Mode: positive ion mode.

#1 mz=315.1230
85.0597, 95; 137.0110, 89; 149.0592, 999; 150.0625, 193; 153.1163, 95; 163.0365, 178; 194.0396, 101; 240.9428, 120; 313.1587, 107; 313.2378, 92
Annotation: Ion formula probably C18H19O5+. A better scan would help confirm this. Observed at 6.8 min.
Peak assignments: 149.0592 C9H9O2+

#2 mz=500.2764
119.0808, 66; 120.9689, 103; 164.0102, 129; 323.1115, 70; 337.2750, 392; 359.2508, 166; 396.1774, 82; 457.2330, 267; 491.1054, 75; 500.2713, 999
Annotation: Ion formula probably C23H44NNaO7P+. This ion alone may not settle the call. Observed at 6.8 min.

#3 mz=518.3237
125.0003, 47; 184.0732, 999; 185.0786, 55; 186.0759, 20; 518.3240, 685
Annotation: Likely the lipid LPC 18:3 (C26H48NO7P, [M+H]+). Observed at 6.4 min.
Peak assignments: 125.0003 C2H6O4P+; 184.0732 C5H15NO4P+; 518.3240 C26H49NO7P+ precursor

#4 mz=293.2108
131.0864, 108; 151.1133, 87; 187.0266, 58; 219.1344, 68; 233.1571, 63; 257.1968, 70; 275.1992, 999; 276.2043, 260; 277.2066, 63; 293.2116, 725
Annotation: Ion C18H29O3+, likely [M+H]+ of C18H28O3; structure open. Observed at 6.5 min.

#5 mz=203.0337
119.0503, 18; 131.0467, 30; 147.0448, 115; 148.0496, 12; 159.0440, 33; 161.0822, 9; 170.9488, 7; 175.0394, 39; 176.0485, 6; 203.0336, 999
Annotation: Ion formula C11H7O4+; adduct and structure open. Likely class: Coumarins and derivatives. A better scan would help confirm this. Observed at 6.7 min.
Peak assignments: 147.0448 C9H7O2+ (loss of C2O2); 159.0440 C10H7O2+ (loss of CO2); 175.0394 C10H7O3+ (loss of CO); 203.0336 C11H7O4+ precursor

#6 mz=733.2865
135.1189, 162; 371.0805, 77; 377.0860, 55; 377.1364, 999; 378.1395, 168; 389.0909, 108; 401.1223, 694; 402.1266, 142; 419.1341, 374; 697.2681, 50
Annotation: Ranked ion formulas (unconfirmed): C41H41N4O9+ (score 0.08, explains 82%). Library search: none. Observed at 6.7 min.

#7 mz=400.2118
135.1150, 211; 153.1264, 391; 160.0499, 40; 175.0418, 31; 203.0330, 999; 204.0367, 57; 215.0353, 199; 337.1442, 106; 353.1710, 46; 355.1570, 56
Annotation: Ion C23H30NO5+, likely [M+NH4]+ of C23H26O5; structure open. Observed at 6.7 min.
Structure candidates for C23H26O5 [M+NH4]+, most likely first: CCOC(C=C(C)C)CC(C)=CCOc1c2ccoc2cc2oc(=O)ccc12 (0.17); CCOC(C)(C)C=CCC(C)=CCOc1c2ccoc2cc2oc(=O)ccc12 (in silico) (0.04); something else (0.79)
Peak assignments: 153.1264 C10H17O+; 203.0330 C11H7O4+; 337.1442 C21H21O4+ (loss of C2H9NO)

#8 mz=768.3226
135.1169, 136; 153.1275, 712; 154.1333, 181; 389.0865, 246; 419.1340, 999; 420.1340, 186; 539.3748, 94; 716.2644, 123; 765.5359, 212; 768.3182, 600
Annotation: Small ions: 153.1275 C10H17O+, 135.1169 C10H15+. No formula scored well. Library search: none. Observed at 6.5 min.

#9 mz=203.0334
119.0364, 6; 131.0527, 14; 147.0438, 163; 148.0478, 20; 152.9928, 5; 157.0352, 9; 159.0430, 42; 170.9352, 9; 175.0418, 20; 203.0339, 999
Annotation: Ion C11H7O4+, likely [M+H]+ of C11H6O4; structure open. Likely class: Coumarins and derivatives. A better scan would help confirm this. Observed at 6.7 min.
Structure candidates for C11H6O4 [M+H]+, most likely first: Xanthotoxol, O=c1ccc2cc3ccoc3c(O)c2o1 (0.28); Bergaptol, O=c1ccc2c(O)c3ccoc3cc2o1 (0.07); something else (0.65)
Peak assignments: 147.0438 C9H7O2+ (loss of C2O2); 159.0430 C10H7O2+ (loss of CO2); 203.0339 C11H7O4+ precursor

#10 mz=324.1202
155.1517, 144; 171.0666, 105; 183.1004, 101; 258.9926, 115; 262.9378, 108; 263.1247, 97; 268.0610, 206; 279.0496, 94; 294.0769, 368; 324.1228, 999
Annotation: Mass differences fit C2H8NO4P to 183.1004. Small ions: 171.0666 C9H7N4+. No formula scored well. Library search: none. Observed at 6.6 min.

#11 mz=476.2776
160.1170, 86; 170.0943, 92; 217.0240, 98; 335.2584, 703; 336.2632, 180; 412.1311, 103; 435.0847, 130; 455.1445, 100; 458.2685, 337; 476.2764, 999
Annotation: Ion formula probably C23H43NO7P+. Observed at 6.5 min.

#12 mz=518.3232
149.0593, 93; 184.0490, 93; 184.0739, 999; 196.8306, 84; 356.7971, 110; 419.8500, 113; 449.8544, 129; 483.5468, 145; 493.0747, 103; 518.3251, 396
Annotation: A weak lead: LPC 18:3, C26H48NO7P, [M+H]+. Observed at 6.4 min.
Peak assignments: 149.0593 C9H9O2+; 184.0739 C5H15NO4P+; 518.3251 C26H49NO7P+ precursor

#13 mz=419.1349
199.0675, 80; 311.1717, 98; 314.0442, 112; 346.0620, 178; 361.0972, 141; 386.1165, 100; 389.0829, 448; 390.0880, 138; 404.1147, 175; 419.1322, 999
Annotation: Ion formula probably C21H23O9+. A better scan would help confirm this. Observed at 6.4 min.

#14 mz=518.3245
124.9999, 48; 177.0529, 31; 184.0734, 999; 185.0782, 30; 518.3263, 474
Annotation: Likely the lipid LPC 18:3 (C26H48NO7P, [M+H]+). Observed at 6.4 min.
Peak assignments: 124.9999 C2H6O4P+; 184.0734 C5H15NO4P+; 518.3263 C26H49NO7P+ precursor

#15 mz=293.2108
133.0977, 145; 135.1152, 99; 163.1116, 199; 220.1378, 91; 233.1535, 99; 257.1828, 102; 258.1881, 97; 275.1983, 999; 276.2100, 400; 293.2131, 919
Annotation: Small ions: 163.1116 C11H15O+. No formula scored well. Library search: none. Observed at 6.4 min.

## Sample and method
Sample origin: Citrus sinensis
Mass spectrometer: maXis 4G
Study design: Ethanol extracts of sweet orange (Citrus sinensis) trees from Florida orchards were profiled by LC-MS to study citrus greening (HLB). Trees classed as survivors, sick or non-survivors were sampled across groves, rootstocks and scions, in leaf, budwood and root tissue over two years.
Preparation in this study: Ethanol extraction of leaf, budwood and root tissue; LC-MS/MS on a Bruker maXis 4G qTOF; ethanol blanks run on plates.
Health: Non-Survivor
Strain: Ruby Red scion
Genotype: rootstock 897 (Cleo x Flying Dragon Trifoliate)
Extract: ethanol
Disease rating: 1
Material: Budwood
Setting: orchard grove
Study: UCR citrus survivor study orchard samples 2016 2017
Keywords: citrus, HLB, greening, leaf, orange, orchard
